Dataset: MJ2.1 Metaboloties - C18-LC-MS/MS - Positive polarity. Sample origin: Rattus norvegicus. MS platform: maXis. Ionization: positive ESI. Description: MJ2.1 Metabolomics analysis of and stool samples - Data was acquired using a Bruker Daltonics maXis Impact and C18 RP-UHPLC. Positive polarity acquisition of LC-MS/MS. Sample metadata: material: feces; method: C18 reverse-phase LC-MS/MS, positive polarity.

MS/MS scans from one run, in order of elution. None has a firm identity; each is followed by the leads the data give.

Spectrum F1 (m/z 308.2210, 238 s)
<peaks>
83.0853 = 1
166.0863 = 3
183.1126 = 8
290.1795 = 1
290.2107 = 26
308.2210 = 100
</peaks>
The ion is C18H30NO3+. A better scan would help confirm this. Confidence 0.94.
Annotated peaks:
83.0853 C6H11+
166.0863 C9H12NO2+
290.2107 C18H28NO2+ loss of H2O
308.2210 C18H30NO3+ precursor

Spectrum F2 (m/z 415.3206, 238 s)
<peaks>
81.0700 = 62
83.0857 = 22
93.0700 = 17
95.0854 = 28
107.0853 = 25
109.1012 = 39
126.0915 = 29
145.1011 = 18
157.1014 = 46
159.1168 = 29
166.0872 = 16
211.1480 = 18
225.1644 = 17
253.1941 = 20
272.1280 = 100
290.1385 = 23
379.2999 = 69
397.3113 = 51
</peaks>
The ion is C27H43O3+. Likely class: Steroids and steroid derivatives. Confidence 1.00.
Annotated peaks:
81.0700 C6H9+
83.0857 C6H11+
93.0700 C7H9+
95.0854 C7H11+
107.0853 C8H11+
109.1012 C8H13+
145.1011 C11H13+
157.1014 C12H13+
159.1168 C12H15+
211.1480 C16H19+
225.1644 C17H21+
253.1941 C19H25+
379.2999 C27H39O+ loss of 2 H2O
397.3113 C27H41O2+ loss of H2O

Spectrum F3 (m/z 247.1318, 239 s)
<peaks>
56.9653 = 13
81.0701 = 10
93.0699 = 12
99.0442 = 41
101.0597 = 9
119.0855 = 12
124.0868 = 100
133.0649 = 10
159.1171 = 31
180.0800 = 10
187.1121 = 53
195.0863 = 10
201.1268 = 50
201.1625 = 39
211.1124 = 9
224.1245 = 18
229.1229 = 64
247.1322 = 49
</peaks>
The ion is C15H19O3+. Confidence 1.00.
Annotated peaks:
81.0701 C6H9+
93.0699 C7H9+
99.0442 C5H7O2+
101.0597 C5H9O2+
119.0855 C9H11+
133.0649 C9H9O+
159.1171 C12H15+ loss of C3H4O3
187.1121 C13H15O+ loss of C2H4O2
201.1268 C14H17O+ loss of CH2O2
211.1124 C15H15O+ loss of 2 H2O
229.1229 C15H17O2+ loss of H2O
247.1322 C15H19O3+ precursor

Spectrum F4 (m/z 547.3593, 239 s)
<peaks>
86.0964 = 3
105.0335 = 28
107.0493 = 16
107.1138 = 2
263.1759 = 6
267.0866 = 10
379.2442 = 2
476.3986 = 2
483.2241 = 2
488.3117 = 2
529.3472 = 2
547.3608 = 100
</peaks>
Low-mass fragments fit 107.0493 C7H7O+, 86.0964 C5H12N+.

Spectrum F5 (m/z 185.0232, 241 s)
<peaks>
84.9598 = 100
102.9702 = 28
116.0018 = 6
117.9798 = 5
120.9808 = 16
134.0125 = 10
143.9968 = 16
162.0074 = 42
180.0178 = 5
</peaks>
Likely calcium adduct ion: CaC5H9N2O3+. Confidence 0.93.

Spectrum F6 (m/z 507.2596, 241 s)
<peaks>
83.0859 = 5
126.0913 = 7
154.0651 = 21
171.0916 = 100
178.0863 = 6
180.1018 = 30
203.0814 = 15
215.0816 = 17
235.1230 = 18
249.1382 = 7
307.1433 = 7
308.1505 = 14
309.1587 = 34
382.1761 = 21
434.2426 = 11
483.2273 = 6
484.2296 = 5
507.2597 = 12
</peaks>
Ion formula probably C28H35N4O5+. Confidence 0.54.
Annotated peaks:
83.0859 C6H11+
126.0913 C7H12NO+
154.0651 C11H8N+
171.0916 C11H11N2+
178.0863 C10H12NO2+
180.1018 C10H14NO2+
203.0814 C11H11N2O2+
215.0816 C12H11N2O2+
235.1230 C16H15N2+
249.1382 C17H17N2+
307.1433 C19H19N2O2+
308.1505 C16H22NO5+
309.1587 C19H21N2O2+
382.1761 C21H24N3O4+
434.2426 C26H32N3O3+ loss of C2H3NO2
507.2597 C28H35N4O5+ precursor

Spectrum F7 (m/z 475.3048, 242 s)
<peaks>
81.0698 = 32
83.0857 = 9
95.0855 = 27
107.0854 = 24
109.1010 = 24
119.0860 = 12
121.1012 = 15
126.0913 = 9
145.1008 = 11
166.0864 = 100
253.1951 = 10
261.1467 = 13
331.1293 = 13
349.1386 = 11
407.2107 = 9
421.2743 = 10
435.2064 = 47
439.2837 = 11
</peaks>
The ion is C28H43O6+. A better scan would help confirm this.

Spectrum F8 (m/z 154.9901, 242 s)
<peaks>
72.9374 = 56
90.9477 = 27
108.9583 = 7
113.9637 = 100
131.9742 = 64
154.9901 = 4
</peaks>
Likely inorganic or metal-containing ion. Confidence 0.80.

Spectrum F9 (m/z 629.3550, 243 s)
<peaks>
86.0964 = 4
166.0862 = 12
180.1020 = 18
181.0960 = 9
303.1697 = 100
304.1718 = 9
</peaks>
Ion formula probably C33H49N4O8+. This ion alone may not settle the call. Confidence 0.77.
Annotated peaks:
86.0964 C5H12N+
166.0862 C9H12NO2+
180.1020 C10H14NO2+
303.1697 C17H23N2O3+

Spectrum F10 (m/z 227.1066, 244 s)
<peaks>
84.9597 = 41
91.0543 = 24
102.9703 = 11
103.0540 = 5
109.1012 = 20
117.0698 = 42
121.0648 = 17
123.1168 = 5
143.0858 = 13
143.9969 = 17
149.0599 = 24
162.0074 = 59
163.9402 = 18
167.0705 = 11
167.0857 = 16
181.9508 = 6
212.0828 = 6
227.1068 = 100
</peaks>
The ion is C15H15O2+.

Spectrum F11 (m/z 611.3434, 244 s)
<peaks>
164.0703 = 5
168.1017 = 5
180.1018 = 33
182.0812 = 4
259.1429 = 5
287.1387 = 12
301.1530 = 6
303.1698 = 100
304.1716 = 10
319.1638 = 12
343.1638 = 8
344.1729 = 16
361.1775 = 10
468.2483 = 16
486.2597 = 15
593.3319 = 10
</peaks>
Likely formula C33H46N4O7 ([M+H]+, ion C33H47N4O7+). Likely class: Tetrapyrroles and derivatives. Confidence 0.88.
Annotated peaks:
164.0703 C9H10NO2+
168.1017 C9H14NO2+
180.1018 C10H14NO2+
182.0812 C9H12NO3+
259.1429 C15H19N2O2+
287.1387 C16H19N2O3+
303.1698 C17H23N2O3+
319.1638 C17H23N2O4+
343.1638 C19H23N2O4+
344.1729 C19H24N2O4+•
361.1775 C19H25N2O5+
468.2483 C26H34N3O5+
486.2597 C26H36N3O6+
593.3319 C33H45N4O6+ loss of H2O

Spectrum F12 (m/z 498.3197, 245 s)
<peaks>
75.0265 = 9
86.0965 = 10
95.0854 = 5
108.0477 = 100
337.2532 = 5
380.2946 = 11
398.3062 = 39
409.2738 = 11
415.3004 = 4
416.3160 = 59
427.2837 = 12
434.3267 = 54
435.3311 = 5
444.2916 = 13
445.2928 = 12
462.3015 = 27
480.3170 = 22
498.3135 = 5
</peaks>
Ion formula probably C28H45NNaO5+. This ion alone may not settle the call. Confidence 0.84.
Annotated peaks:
86.0965 C5H12N+
95.0854 C7H11+
337.2532 C24H33O+
398.3062 C26H40NO2+
409.2738 C27H37O3+ loss of CH8NNaO2
416.3160 C26H42NO3+ loss of C2H3NaO2
434.3267 C26H44NO4+ loss of C2HNaO
498.3135 C28H45NNaO5+ precursor

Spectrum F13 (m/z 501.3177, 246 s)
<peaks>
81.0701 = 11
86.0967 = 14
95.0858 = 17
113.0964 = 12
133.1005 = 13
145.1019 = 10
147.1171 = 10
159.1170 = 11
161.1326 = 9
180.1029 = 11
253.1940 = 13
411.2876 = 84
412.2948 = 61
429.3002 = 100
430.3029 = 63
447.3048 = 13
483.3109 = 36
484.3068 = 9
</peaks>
Low-mass fragments fit 161.1326 C12H17+, 159.1170 C12H15+, 147.1171 C11H15+, 145.1019 C11H13+, 133.1005 C10H13+, 113.0964 C7H13O+, 95.0858 C7H11+, 86.0967 C5H12N+, 81.0701 C6H9+.

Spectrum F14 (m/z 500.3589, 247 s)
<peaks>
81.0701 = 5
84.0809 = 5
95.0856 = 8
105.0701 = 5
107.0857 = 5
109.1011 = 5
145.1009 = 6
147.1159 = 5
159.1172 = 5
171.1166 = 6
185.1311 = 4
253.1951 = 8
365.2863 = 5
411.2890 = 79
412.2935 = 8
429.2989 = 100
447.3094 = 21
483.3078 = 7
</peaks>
Tentatively CC(CCC(=O)C(O)C(O)CO)C1CCC2C3C(O)CC4CC(O)CCC4(C)C3CC(O)C12C or a related isomer (C27H46O7, [M+NH4]+). Likely class: Steroids and steroid derivatives. Confidence 0.50.
Annotated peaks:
81.0701 C6H9+
95.0856 C7H11+
105.0701 C8H9+
107.0857 C8H11+
109.1011 C8H13+
145.1009 C11H13+
159.1172 C12H15+
171.1166 C13H15+
253.1951 C19H25+
411.2890 C27H39O3+ loss of H11NO4
429.2989 C27H41O4+ loss of H9NO3
447.3094 C27H43O5+ loss of 2 H2O + NH3

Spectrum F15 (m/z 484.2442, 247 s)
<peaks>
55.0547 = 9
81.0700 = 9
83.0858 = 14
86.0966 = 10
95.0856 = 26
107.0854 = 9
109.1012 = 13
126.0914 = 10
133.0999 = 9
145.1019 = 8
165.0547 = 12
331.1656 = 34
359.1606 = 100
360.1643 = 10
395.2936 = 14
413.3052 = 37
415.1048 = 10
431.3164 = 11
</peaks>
Ion formula probably C26H34N3O6+. Confidence 0.55.
Annotated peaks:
55.0547 C4H7+
81.0700 C6H9+
83.0858 C6H11+
86.0966 C5H12N+
95.0856 C7H11+
107.0854 C8H11+
109.1012 C8H13+
126.0914 C7H12NO+
145.1019 C11H13+
165.0547 C9H9O3+
331.1656 C18H23N2O4+
359.1606 C19H23N2O5+

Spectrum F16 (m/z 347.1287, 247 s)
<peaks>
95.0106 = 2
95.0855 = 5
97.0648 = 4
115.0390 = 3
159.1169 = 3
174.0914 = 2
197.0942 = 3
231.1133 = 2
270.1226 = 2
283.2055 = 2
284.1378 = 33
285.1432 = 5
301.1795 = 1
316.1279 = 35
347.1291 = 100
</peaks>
Low-mass fragments fit 159.1169 C12H15+, 115.0390 C5H7O3+, 97.0648 C6H9O+, 95.0855 C7H11+.

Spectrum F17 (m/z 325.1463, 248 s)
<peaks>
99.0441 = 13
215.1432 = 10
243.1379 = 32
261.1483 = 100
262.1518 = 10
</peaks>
Formula candidates: C17H25O4S+, score 0.78. If right, neutral C17H24O4S, [M+H]+. If C17H25O4S+: assigned ions: 261.1483 C16H21O3+, 243.1379 C16H19O2+, 215.1432 C15H19O+, 99.0441 C5H7O2+.

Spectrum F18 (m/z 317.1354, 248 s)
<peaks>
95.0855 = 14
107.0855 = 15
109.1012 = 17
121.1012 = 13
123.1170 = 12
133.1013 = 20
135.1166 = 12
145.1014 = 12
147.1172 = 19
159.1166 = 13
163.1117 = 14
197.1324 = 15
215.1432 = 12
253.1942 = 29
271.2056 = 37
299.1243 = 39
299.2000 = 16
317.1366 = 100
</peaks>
Likely formula C16H22O5 ([M+Na]+, ion C16H22NaO5+). Confidence 0.73.
Annotated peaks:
95.0855 C7H11+
107.0855 C8H11+
109.1012 C8H13+
121.1012 C9H13+
123.1170 C9H15+
133.1013 C10H13+
135.1166 C10H15+
145.1014 C11H13+
147.1172 C11H15+
159.1166 C12H15+
163.1117 C11H15O+
197.1324 C15H17+
215.1432 C15H19O+
299.1243 C16H20NaO4+ loss of H2O
317.1366 C16H22NaO5+ precursor

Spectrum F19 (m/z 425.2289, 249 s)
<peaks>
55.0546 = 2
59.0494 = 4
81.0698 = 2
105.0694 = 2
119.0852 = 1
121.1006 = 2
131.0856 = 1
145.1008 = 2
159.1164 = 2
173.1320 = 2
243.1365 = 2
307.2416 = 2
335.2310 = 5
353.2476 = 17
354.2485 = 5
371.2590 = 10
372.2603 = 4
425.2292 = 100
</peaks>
Tentatively Dehydrocholic acid, CC(CCC(=O)O)C1CCC2C3C(=O)CC4CC(=O)CCC4(C)C3CC(=O)C12C or a related isomer (C24H34O5, [M+Na]+). Confidence 0.57.
Annotated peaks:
55.0546 C4H7+
59.0494 C3H7O+
81.0698 C6H9+
105.0694 C8H9+
119.0852 C9H11+
121.1006 C9H13+
131.0856 C10H11+
145.1008 C11H13+
159.1164 C12H15+
173.1320 C13H17+
243.1365 C14H20NaO2+
307.2416 C23H31+
425.2292 C24H34NaO5+ precursor
Possible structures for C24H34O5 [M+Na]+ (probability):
Dehydrocholic acid, CC(CCC(=O)O)C1CCC2C3C(=O)CC4CC(=O)CCC4(C)C3CC(=O)C12C, p=0.11
Telocinobufagin, CC12CCC(O)CC1(O)CCC1C2CCC2(C)C(c3ccc(=O)oc3)CCC12O, p=0.08
Gamabufotalin, CC12CCC(O)CC1CCC1C2C(O)CC2(C)C(c3ccc(=O)oc3)CCC12O, p=0.08
12alpha-hydroxybufalin, CC12CCC(O)CC1CCC1C2CC(O)C2(C)C(c3ccc(=O)oc3)CCC12O, p=0.06
Bufogenin B, CC12CCC(O)CC1CCC1C2CCC2(C)C(c3ccc(=O)oc3)C(O)CC12O, p=0.05
other, p=0.62

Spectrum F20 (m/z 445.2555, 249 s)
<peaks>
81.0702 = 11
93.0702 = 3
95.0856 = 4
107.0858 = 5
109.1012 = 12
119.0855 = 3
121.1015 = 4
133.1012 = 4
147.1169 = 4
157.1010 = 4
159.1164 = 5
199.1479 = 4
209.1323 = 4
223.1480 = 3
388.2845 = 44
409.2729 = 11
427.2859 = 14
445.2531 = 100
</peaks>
Low-mass fragments fit 159.1164 C12H15+, 157.1010 C12H13+, 147.1169 C11H15+, 133.1012 C10H13+, 121.1015 C9H13+, 119.0855 C9H11+, 109.1012 C8H13+, 107.0858 C8H11+, 95.0856 C7H11+, 93.0702 C7H9+, 81.0702 C6H9+.

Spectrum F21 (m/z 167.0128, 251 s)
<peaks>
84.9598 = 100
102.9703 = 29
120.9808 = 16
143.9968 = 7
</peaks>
Likely inorganic or metal-containing ion. Confidence 0.80.

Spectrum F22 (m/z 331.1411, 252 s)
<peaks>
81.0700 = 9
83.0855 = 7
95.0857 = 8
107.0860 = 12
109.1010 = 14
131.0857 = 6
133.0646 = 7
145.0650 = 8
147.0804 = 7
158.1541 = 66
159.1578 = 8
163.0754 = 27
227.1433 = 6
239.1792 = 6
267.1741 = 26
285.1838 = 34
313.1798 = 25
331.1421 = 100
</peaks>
Low-mass fragments fit 158.1541 C9H20NO+, 131.0857 C10H11+, 109.1010 C8H13+, 107.0860 C8H11+, 95.0857 C7H11+, 83.0855 C6H11+, 81.0700 C6H9+.

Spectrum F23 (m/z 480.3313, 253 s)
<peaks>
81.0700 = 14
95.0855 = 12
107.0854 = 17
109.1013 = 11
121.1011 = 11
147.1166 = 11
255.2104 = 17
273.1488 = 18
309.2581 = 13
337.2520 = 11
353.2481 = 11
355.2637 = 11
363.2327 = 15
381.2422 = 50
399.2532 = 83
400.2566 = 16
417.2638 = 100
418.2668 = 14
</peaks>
Likely formula C27H42O6 ([M+NH4]+, ion C27H46NO6+). Confidence 0.83.
Annotated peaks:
81.0700 C6H9+
95.0855 C7H11+
107.0854 C8H11+
109.1013 C8H13+
121.1011 C9H13+
147.1166 C11H15+
255.2104 C19H27+
337.2520 C24H33O+
353.2481 C24H33O2+
355.2637 C24H35O2+
363.2327 C25H31O2+
381.2422 C25H33O3+ loss of C2H13NO3
399.2532 C25H35O4+ loss of C2H11NO2
417.2638 C25H37O5+ loss of C2H9NO

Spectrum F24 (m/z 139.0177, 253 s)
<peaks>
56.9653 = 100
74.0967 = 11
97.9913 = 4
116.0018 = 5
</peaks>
Likely inorganic or metal-containing ion. Confidence 0.80.

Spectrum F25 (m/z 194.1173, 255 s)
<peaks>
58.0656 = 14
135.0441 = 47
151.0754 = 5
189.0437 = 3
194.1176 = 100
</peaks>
[M]+ of C11H16NO2; best candidate, uncertain: (4-carboxyphenyl)methyl-trimethylazanium, C[N+](C)(C)Cc1ccc(C(=O)O)cc1. Confidence 0.57.
Annotated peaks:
58.0656 C3H8N+
135.0441 C8H7O2+ loss of C3H9N
151.0754 C9H11O2+ loss of C2H5N
194.1176 C11H16NO2+ precursor
Possible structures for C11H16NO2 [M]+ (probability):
(4-carboxyphenyl)methyl-trimethylazanium, C[N+](C)(C)Cc1ccc(C(=O)O)cc1, p=0.57
(3-carboxyphenyl)methyl-trimethylazanium, C[N+](C)(C)Cc1cccc(C(=O)O)c1, p=0.06
other, p=0.37
